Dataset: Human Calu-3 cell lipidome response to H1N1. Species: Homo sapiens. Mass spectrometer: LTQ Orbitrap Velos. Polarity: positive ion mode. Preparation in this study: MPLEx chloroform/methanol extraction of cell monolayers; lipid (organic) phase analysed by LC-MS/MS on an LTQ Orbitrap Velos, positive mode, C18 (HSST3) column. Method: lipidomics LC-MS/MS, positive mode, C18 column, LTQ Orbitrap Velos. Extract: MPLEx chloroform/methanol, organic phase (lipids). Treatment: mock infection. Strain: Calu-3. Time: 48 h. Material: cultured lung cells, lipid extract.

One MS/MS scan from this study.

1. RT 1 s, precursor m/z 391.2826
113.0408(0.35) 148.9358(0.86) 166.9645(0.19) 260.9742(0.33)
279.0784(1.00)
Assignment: Best ion formula, uncertain: C22H40NaO4+. Some main peaks are unassigned, so the spectrum may be mixed.
